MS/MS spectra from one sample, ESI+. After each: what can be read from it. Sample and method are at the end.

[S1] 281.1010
119.036:11[C5H3N4+] 136.063:100[C5H6N5+] 137.065:7 162.042:55[C6H4N5O+] 163.045:6 281.103:18[C10H13N6O4+ (precursor)]
What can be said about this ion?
[M+H]+ of C10H12N6O4; best candidate, uncertain: 3-hydroxy-2-(7H-purin-6-ylcarbamoylamino)butanoic acid, CC(O)C(NC(=O)Nc1ncnc2nc[nH]c12)C(=O)O. Estimated probability 0.65. Observed at 2.6 min.
Candidates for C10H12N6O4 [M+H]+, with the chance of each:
3-hydroxy-2-(7H-purin-6-ylcarbamoylamino)butanoic acid, CC(O)C(NC(=O)Nc1ncnc2nc[nH]c12)C(=O)O 0.65
something else 0.35

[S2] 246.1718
85.027:49 86.022:18 86.097:100[C5H12N+] 87.098:11 99.047:11 132.031:41[C4H6NO4+] 187.098:17[C9H15O4+ loss of C3H9N] 202.146:8[C10H20NO3+ loss of C2H4O] 216.161:9[C11H22NO3+ loss of CH2O] 246.171:34[C12H24NO4+ (precursor)]
What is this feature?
Best ion formula, uncertain: C12H24NO4+. Class: Carboxylic acids and derivatives. Estimated probability 0.57. Observed at 2.7 min.

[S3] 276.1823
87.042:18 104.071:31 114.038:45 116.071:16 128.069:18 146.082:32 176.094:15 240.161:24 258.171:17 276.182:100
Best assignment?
Best ion formula, uncertain: C13H26NO5+. This scan alone may not settle the call. Observed at 2.8 min.

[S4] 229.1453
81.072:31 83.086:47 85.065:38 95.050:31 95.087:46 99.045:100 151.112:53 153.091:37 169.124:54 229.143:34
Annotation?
Ion formula C12H21O4+; adduct and structure open. Observed at 2.8 min.

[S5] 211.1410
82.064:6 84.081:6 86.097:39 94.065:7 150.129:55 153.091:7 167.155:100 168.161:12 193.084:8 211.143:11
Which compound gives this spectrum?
Low-mass fragments fit 150.129 C10H16N+, 86.097 C5H12N+, 84.081 C5H10N+. Observed at 2.8 min.

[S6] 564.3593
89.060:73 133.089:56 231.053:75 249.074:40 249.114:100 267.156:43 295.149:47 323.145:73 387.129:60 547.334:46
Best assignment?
Best ion formula, uncertain: C24H54NO13+. This scan alone may not settle the call. Observed at 2.9 min.

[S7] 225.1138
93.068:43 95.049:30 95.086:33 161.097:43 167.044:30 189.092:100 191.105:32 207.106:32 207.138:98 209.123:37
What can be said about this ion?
Ion formula C12H17O4+; adduct and structure open. Much of the strong signal is not assigned to this ion. Observed at 3.1 min.

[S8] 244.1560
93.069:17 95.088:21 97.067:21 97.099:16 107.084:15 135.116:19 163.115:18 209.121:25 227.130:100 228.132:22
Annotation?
Best ion formula, uncertain: C12H22NO4+. Much of the strong signal is not assigned to this ion. Observed at 3.3 min.

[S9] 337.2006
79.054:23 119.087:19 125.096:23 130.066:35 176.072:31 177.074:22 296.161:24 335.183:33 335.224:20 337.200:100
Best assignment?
Low-mass fragments fit 130.066 C9H8N+, 119.087 C9H11+, 79.054 C6H7+. Observed at 3.3 min.

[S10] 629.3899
141.019:43[C6H5O4+] 145.104:29 381.316:100 382.322:38 399.327:69[C27H43O2+] 400.329:27 417.341:31[C27H45O3+] 557.349:19[C33H49O7+ loss of H8O4] 575.358:45[C33H51O8+ loss of 3 H2O] 593.371:35[C33H53O9+ loss of 2 H2O]
Which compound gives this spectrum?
Likely formula C33H56O11 ([M+H]+, ion C33H57O11+). Class: Steroids and steroid derivatives. Estimated probability 0.93. Observed at 3.7 min.

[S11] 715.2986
209.110:10[C14H13N2+] 225.108:8 238.109:11[C12H16NO4+] 269.131:10[C16H17N2O2+] 297.124:100[C17H17N2O3+] 298.128:26 299.138:16 583.256:66 584.256:19 715.288:12
Best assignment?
Likely formula C38H42N4O10 ([M+H]+, ion C38H43N4O10+). Estimated probability 0.86. Observed at 3.7 min.

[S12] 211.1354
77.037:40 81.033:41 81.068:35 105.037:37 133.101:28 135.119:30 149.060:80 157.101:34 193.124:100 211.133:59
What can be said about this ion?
Best ion formula, uncertain: C12H19O3+. Observed at 3.7 min.

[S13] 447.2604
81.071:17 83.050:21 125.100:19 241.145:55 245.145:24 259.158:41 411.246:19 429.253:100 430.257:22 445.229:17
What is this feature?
Low-mass fragments fit 81.071 C6H9+. Observed at 3.9 min.

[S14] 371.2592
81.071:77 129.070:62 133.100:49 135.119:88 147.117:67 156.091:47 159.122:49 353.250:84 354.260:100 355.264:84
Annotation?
Best ion formula, uncertain: C24H35O3+. Much of the strong signal is not assigned to this ion. Observed at 3.9 min.

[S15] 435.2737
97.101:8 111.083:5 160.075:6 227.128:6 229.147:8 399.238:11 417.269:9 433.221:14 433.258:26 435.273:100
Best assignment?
Low-mass fragments fit 97.101 C7H13+. Observed at 3.9 min.

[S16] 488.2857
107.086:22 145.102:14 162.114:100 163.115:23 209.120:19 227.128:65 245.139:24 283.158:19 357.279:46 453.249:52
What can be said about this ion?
Losses from the precursor: H2O + NH3 to 453.249. Low-mass fragments fit 145.102 C11H13+, 107.086 C8H11+. Observed at 4.1 min.

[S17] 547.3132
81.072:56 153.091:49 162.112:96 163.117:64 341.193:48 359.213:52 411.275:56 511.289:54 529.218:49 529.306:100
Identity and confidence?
No confident match or formula. Observed at 4.1 min.

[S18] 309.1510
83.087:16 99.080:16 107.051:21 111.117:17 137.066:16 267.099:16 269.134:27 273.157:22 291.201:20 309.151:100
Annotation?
Ion formula C20H21O3+; adduct and structure open. This scan alone may not settle the call. Much of the strong signal is not assigned to this ion. Observed at 4.1 min.

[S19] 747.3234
225.104:4[C14H13N2O+] 271.145:8[C16H19N2O2+] 299.141:100[C17H19N2O3+] 300.143:16 461.194:51[C23H29N2O8+] 462.197:10
What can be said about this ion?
Tentatively C=CC1=C(C)C(=Cc2[nH]c(Cc3[nH]c(C=C4NC(=O)C(C)=C4C=C)c(C)c3CCC(=O)OCC3OC(O)C(O)C(O)C3O)c(CCC(=O)O)c2C)NC1=O or a related isomer (C39H46N4O11, [M+H]+). Estimated probability 0.52. Observed at 4.1 min.
Candidates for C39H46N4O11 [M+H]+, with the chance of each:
C=CC1=C(C)C(=Cc2[nH]c(Cc3[nH]c(C=C4NC(=O)C(C)=C4C=C)c(C)c3CCC(=O)OCC3OC(O)C(O)C(O)C3O)c(CCC(=O)O)c2C)NC1=O 0.08
C=CC1=C(C)C(=Cc2[nH]c(Cc3[nH]c(C=C4NC(=O)C(C)=C4C=C)c(C)c3CCC(=O)O)c(CCC(=O)OC3OC(CO)C(O)C(O)C3O)c2C)NC1=O 0.08
C=CC1=C(C)C(=Cc2[nH]c(Cc3[nH]c(C=C4NC(=O)C(C)=C4C=C)c(C)c3CCC(=O)O)c(CCC(=O)OC3C(O)OC(CO)C(O)C3O)c2C)NC1=O (in silico) 0.03
something else 0.81

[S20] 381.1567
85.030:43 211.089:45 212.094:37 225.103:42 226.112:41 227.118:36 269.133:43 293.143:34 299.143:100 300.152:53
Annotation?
Low-mass fragments fit 85.030 C4H5O2+. Observed at 4.3 min.

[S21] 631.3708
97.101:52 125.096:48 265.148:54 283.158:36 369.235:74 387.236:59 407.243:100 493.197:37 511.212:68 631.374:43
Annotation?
Low-mass fragments fit 97.101 C7H13+. Observed at 4.3 min.

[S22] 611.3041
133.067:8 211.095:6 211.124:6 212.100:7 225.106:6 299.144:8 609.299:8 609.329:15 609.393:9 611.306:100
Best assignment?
Best ion formula, uncertain: C29H48NaO12+. Another ion of the same compound would help confirm this. Observed at 4.4 min.

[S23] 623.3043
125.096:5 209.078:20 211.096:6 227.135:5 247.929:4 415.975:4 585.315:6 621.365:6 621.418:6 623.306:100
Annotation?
No annotation. Observed at 4.4 min.

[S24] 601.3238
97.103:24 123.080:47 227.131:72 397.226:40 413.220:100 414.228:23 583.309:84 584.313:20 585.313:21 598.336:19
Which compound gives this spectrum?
Low-mass fragments fit 97.103 C7H13+. Observed at 4.4 min.

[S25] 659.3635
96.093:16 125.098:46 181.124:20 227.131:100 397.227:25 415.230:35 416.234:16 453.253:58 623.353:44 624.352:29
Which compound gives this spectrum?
Low-mass fragments fit 125.098 C8H13O+. Observed at 4.6 min.

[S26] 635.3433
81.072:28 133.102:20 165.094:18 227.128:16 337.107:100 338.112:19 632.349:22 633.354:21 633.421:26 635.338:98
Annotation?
Low-mass fragments fit 133.102 C10H13+. Observed at 4.9 min.

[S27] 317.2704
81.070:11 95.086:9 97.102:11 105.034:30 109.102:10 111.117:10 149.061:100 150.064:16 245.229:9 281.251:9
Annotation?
Ion formula C18H37O4+; adduct and structure open. Observed at 4.9 min.

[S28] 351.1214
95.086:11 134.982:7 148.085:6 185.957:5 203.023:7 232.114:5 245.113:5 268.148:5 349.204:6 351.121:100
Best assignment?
Ion formula C19H20NaO5+; adduct and structure open. Another ion of the same compound would help confirm this. Observed at 5.0 min.

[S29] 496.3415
83.086:4[C6H11+] 125.001:11[C2H6O4P+] 184.043:5 184.075:100[C5H15NO4P+] 299.150:5 445.333:5 493.368:10 496.338:9[C24H51NO7P+ (precursor)]
Which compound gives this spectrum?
Best ion formula, uncertain: C24H51NO7P+. Estimated probability 0.80. Observed at 5.1 min.

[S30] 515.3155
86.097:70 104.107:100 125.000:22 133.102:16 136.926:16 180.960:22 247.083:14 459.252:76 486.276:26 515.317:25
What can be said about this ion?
Losses from the precursor: C4H8 to 459.252. Low-mass fragments fit 133.102 C10H13+, 104.107 C5H14NO+, 86.097 C5H12N+. Observed at 5.2 min.

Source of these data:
Source: Homo sapiens
Instrument: maXis
Sample metadata: recent antibiotic use: <1 month; material: stool; clinical group: rotavirus vaccine responder; extract: ethanol extraction
Study: CMI - UVA Fecal Metabolomics 10.11.2018
